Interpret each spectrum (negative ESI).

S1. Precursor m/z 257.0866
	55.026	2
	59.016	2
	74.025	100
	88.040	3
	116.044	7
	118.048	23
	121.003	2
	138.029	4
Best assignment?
Best ion formula, uncertain: C8H17O9-. Another ion of the same compound would help confirm this. Some main peaks are unassigned, so the spectrum may be mixed. tR 5.7 min.

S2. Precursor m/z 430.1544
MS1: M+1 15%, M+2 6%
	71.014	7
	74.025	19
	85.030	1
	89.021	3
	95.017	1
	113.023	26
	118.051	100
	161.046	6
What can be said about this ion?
Best ion formula, uncertain: C15H28NO13-. (p = 0.50). tR 5.7 min.
Peak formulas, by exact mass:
- 161.046: C6H9O5-
- 118.051: C4H8NO3-
- 113.023: C5H5O3-
- 74.025: C2H4NO2-
- 71.014: C3H3O2-

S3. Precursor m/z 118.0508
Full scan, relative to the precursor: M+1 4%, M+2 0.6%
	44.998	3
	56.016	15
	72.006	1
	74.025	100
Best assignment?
[M-H]- of C4H9NO3, probably threonine, CC(O)C(N)C(=O)O. (p = 0.73). tR 5.7 min.
Chance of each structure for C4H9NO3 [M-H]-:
- threonine, CC(O)C(N)C(=O)O 73%
- 1-amino-1,3-dihydroxybutan-2-one, CC(O)C(=O)C(N)O 5%
- CC(O)C(O)C=NO (in silico) 3%
- something else 19%
Peak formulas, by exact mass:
- 74.025: C2H4NO2- glycinate

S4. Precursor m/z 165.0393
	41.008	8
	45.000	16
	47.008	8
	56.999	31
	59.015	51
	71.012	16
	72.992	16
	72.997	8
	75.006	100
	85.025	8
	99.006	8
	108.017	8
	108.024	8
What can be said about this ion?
Best ion formula, uncertain: C5H9O6-. This scan alone may not settle the call. Some main peaks are unassigned, so the spectrum may be mixed. tR 5.7 min.

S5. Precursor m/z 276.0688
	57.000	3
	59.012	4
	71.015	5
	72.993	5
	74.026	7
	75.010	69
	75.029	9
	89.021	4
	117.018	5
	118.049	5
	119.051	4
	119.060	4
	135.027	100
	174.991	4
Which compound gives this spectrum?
Small ions: 75.010 C2H3O3-, 74.026 C2H4NO2-, 72.993 C2HO3-. tR 5.7 min.

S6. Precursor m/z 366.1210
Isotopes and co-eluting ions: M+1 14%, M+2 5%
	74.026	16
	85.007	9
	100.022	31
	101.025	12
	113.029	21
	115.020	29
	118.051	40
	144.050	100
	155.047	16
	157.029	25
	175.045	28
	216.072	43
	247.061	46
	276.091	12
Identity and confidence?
Small ions: 118.051 C4H8NO3-, 74.026 C2H4NO2-. tR 5.7 min.

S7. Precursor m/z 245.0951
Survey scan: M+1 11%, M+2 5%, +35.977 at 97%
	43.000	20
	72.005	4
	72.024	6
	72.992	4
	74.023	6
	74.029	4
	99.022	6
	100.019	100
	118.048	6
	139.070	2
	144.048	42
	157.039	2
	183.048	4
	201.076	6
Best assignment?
Small ions: 74.023 C2H4NO2-. Formula candidates: C10H17N2O3S- (49% of fragment height). tR 5.7 min.

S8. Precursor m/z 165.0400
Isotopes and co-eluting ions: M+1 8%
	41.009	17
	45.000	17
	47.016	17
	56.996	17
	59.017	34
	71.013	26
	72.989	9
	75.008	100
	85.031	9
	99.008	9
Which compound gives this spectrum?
Ion C5H9O6-, likely [M-H]- of C5H10O6; structure open. This scan alone may not settle the call. (p = 0.80). tR 5.7 min.
Chance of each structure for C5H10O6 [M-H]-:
- Xylonic acid, O=C(O)C(O)C(O)C(O)CO 24%
- something else 76%
Peak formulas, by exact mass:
- 99.008: C4H3O3-
- 75.008: C2H3O3-
- 71.013: C3H3O2-

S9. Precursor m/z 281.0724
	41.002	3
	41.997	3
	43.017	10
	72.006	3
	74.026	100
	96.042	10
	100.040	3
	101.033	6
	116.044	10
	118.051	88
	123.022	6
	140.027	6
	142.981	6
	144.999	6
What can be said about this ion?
Small ions: 74.026 C2H4NO2-. Formula candidates: C11H13N4O3S- (85% of fragment height). tR 5.7 min.

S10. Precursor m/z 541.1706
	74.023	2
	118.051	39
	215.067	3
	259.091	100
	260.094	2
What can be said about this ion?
Small ions: 118.051 C4H8NO3-. Formula candidates: C23H29N2O13- (100% of fragment height). tR 5.7 min.

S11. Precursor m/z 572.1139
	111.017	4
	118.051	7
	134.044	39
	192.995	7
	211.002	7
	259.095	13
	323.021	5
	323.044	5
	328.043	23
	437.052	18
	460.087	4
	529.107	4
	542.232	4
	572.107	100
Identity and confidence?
Small ions: 118.051 C4H8NO3-. tR 5.7 min.

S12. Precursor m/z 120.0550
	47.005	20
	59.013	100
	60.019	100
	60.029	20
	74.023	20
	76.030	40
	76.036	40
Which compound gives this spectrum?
Small ions: 59.013 C2H3O2-. The spectrum may be mixed. tR 5.7 min.

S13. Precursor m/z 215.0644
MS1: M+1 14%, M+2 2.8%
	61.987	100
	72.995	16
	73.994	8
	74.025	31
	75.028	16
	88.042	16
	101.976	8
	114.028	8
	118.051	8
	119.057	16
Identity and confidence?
Small ions: 118.051 C4H8NO3-, 88.042 C3H6NO2-, 74.025 C2H4NO2-. tR 5.7 min.

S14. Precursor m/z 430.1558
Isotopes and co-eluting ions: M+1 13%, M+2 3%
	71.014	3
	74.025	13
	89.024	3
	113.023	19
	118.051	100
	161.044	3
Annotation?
Best ion formula, uncertain: C15H28NO13-. (p = 0.50). tR 5.7 min.
Peak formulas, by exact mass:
- 118.051: C4H8NO3-
- 113.023: C5H5O3-
- 74.025: C2H4NO2-

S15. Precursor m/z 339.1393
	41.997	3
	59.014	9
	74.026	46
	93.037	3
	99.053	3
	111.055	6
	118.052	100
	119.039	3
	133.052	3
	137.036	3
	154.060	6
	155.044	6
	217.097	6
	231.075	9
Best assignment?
Small ions: 74.026 C2H4NO2-, 59.014 C2H3O2-. tR 5.7 min.

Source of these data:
Sample origin: Homo sapiens
Mass spectrometer: ABI Sciex 6600 TripleTOF
Sample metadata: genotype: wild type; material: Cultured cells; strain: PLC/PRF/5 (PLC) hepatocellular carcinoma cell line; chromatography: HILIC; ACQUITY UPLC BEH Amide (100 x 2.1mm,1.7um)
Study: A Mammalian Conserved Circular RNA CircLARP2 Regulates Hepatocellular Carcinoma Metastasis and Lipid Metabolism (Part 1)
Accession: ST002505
